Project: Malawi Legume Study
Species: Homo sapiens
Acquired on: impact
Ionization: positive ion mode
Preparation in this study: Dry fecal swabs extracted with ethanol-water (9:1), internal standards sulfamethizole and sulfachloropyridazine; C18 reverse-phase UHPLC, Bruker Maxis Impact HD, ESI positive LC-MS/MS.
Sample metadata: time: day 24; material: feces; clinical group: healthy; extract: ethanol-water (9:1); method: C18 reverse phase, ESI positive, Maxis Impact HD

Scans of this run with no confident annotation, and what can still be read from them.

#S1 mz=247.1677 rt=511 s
80.949: I = 36, 124.088: I = 1000 C6H10N3+, 125.072: I = 52,
125.090: I = 241, 148.095: I = 38, 165.116: I = 34,
188.121: I = 41, 188.995: I = 33, 189.112: I = 79 C10H13N4+ loss of C2H6N2,
189.142: I = 34, 206.123: I = 65, 206.144: I = 70,
229.945: I = 44, 230.142: I = 39, 247.165: I = 188 C12H19N6+ (precursor)
Call: Ion formula C12H19N6+; adduct and structure open. This scan alone may not settle the call. Estimated probability 0.96.

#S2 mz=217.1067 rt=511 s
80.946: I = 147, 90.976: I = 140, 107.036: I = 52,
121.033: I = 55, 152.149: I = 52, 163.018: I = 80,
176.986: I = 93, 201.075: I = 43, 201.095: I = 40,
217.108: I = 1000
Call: Likely inorganic or metal-containing ion. This scan alone may not settle the call. Estimated probability 0.65.

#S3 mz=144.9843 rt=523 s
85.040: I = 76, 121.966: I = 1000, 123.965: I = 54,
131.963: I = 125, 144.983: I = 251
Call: Best ion formula, uncertain: C5H2N2NaS+. This scan alone may not settle the call. Some main peaks are unassigned, so the spectrum may be mixed.

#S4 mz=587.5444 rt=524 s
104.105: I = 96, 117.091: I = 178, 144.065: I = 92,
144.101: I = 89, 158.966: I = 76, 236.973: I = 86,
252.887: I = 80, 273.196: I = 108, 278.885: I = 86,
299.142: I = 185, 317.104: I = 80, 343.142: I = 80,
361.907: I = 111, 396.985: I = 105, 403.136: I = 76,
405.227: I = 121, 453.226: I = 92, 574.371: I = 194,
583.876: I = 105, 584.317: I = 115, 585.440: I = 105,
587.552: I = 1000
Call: Best ion formula, uncertain: C36H72N2NaO2+. Another ion of the same compound would help confirm this.

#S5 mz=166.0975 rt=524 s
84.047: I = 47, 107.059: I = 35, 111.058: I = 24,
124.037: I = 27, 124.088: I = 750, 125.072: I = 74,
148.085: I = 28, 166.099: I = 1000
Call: Neutral losses: C2H2O to 124.088. Formula candidates: C8H12N3O+ 0.64. If right, neutral C8H11N3O, [M+H]+. Assuming C8H12N3O+: main product ions: 125.072 C6H9N2O+, 124.088 C6H10N3+, 107.059 C6H7N2+.

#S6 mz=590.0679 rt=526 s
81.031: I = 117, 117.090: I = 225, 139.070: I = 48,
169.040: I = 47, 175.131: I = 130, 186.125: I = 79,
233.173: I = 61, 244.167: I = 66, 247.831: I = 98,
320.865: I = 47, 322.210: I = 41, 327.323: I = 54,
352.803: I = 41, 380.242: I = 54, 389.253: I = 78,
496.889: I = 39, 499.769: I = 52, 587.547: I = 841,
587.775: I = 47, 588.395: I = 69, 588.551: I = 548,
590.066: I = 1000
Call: Likely inorganic or metal-containing ion. Estimated probability 0.80.

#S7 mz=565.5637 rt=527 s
80.949: I = 78, 158.964: I = 119, 184.890: I = 114,
191.010: I = 96, 215.140: I = 78, 226.954: I = 179,
246.192: I = 109, 281.299: I = 308, 282.281: I = 1000 C18H36NO+,
283.285: I = 237, 299.306: I = 134 C18H39N2O+, 300.311: I = 131,
309.324: I = 179 C20H41N2+, 310.312: I = 998 C20H40NO+, 311.317: I = 179,
312.328: I = 99 C20H42NO+, 326.879: I = 116, 327.337: I = 237 C20H43N2O+,
550.394: I = 91, 563.323: I = 71, 563.375: I = 174,
565.563: I = 967 C36H73N2O2+ (precursor)
Call: [M+H]+ of C36H72N2O2; a weak lead is N-[2-(hexadecanoylamino)ethyl]octadecanamide, CCCCCCCCCCCCCCCCCC(=O)NCCNC(=O)CCCCCCCCCCCCCCC or something close to it. Estimated probability 0.69.
Candidates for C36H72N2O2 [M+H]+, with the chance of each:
N-[2-(hexadecanoylamino)ethyl]octadecanamide, CCCCCCCCCCCCCCCCCC(=O)NCCNC(=O)CCCCCCCCCCCCCCC 69%
none of these 31%

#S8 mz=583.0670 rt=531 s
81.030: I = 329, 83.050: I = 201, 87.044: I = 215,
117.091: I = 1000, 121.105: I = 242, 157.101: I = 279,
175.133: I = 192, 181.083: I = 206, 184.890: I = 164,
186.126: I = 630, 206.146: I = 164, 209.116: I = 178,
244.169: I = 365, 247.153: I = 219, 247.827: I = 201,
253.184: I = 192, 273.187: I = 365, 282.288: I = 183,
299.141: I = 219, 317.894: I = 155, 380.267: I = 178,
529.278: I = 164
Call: Fragments with one fitting formula: 157.101 C12H13+, 87.044 C4H7O2+, 83.050 C5H7O+.

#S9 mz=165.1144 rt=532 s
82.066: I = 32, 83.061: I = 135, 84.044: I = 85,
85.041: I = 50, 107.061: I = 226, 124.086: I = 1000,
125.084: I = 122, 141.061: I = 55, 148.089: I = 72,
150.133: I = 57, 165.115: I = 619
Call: Formula candidates: C8H13N4+ 0.89. Assuming C8H13N4+: fragment formulas: 124.086 C6H10N3+, 107.061 C6H7N2+, 83.061 C4H7N2+.

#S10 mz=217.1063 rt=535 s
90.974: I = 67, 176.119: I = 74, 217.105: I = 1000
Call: Likely inorganic or metal-containing ion. This scan alone may not settle the call. Estimated probability 0.58.

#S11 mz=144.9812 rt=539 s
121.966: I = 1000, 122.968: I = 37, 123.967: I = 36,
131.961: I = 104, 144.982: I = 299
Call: Likely inorganic or metal-containing ion. Estimated probability 0.80.

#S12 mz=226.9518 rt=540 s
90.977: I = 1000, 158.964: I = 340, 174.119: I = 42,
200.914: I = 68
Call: Probably not a sample metabolite as such: salt cluster ion, C3HO4F3Na3+. This scan alone may not settle the call. Estimated probability 0.94.

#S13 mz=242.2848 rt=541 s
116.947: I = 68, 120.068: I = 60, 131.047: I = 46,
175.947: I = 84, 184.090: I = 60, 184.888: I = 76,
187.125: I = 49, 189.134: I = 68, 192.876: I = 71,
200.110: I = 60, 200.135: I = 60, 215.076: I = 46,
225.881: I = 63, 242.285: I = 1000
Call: Best ion formula, uncertain: C16H36N+.

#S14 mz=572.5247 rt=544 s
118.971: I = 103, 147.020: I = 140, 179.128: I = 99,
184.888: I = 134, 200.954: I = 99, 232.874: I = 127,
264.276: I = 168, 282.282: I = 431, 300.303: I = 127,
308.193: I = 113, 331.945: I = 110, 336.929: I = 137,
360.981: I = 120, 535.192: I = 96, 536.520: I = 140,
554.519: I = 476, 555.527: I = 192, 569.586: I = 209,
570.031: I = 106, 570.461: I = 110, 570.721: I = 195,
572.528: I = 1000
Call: Best ion formula, uncertain: C34H70NO5+. Some main peaks are unassigned, so the spectrum may be mixed.

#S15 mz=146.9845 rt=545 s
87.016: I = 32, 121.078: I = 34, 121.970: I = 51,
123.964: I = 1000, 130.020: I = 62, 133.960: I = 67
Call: Likely inorganic or metal-containing ion. Estimated probability 0.80.

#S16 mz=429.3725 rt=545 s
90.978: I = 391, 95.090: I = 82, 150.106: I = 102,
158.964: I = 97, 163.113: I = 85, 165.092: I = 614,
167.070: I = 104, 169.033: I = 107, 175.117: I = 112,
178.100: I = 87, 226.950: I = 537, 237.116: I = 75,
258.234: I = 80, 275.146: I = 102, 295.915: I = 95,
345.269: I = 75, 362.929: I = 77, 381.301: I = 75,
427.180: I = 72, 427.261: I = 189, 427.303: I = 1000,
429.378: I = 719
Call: Fragments with one fitting formula: 163.113 C11H15O+.

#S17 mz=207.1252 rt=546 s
107.059: I = 66 C6H7N2+, 121.098: I = 61, 122.070: I = 84 C6H8N3+ loss of C4H7NO,
123.095: I = 71, 124.088: I = 56, 147.064: I = 46,
148.084: I = 107, 149.089: I = 61, 164.110: I = 46,
165.113: I = 510 C8H13N4+ loss of C2H2O, 166.098: I = 59 C8H12N3O+ loss of C2H3N, 166.130: I = 64,
189.120: I = 64, 191.092: I = 71 C9H11N4O+ loss of CH4, 207.124: I = 1000 C10H15N4O+ (precursor)
Call: Best ion formula, uncertain: C10H15N4O+. Estimated probability 0.73.
Candidates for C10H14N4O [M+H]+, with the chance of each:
1-(4-pyrimidin-2-ylpiperazin-1-yl)ethanone, CC(=O)N1CCN(c2ncccn2)CC1 12%
none of these 88%

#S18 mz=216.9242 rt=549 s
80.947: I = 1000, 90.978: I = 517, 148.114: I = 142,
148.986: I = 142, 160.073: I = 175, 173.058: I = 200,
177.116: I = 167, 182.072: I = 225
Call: Likely inorganic or metal-containing ion. Estimated probability 0.80.

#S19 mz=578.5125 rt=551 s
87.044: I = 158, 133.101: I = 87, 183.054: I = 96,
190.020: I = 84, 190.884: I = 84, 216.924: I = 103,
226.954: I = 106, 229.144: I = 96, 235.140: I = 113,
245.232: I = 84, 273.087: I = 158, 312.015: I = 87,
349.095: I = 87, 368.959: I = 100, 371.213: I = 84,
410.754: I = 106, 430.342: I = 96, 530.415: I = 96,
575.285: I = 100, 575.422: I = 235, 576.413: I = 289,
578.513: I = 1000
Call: Ion formula C34H69NNaO4+; adduct and structure open. Another ion of the same compound would help confirm this.

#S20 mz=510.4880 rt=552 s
82.065: I = 59 C5H8N+, 158.969: I = 38, 224.239: I = 95,
225.249: I = 38, 236.209: I = 41, 236.239: I = 539 C16H30N+,
237.237: I = 117, 238.242: I = 53, 252.269: I = 98 C17H34N+,
254.249: I = 100 C16H32NO+, 255.256: I = 56, 264.270: I = 782 C18H34N+,
265.267: I = 116, 282.283: I = 71, 283.285: I = 34,
295.896: I = 33, 462.491: I = 41, 474.473: I = 165,
475.466: I = 130, 492.479: I = 1000 C32H62NO2+ loss of H2O, 493.477: I = 333,
494.486: I = 99
Call: Likely formula C32H63NO3 ([M+H]+, ion C32H64NO3+). Likely class: Sphingolipids. This scan alone may not settle the call. Estimated probability 0.82.

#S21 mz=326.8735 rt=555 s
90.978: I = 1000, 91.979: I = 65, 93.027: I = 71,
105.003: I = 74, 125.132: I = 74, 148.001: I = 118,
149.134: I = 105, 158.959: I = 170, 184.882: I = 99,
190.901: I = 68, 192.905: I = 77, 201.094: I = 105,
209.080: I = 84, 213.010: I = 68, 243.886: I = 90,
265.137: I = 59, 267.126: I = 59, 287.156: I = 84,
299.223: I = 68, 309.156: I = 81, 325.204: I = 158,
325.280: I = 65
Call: Probably not a sample metabolite as such: salt cluster ion, C2H4O4Cl2F3Na3K+. This scan alone may not settle the call. Estimated probability 0.90.

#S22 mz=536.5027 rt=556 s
191.060: I = 77, 230.988: I = 82, 246.971: I = 75,
250.260: I = 120, 262.254: I = 765 C18H32N+, 263.231: I = 99,
263.259: I = 387, 264.271: I = 82, 280.260: I = 221,
282.283: I = 232, 299.938: I = 108, 320.815: I = 141,
448.885: I = 89, 501.483: I = 115, 518.232: I = 75,
518.493: I = 1000 C34H64NO2+ loss of H2O, 519.501: I = 324, 521.516: I = 89,
533.277: I = 73, 533.384: I = 87, 534.327: I = 82,
534.372: I = 96
Call: Likely formula C34H65NO3 ([M+H]+, ion C34H66NO3+). Likely class: Sphingolipids. Estimated probability 0.88.
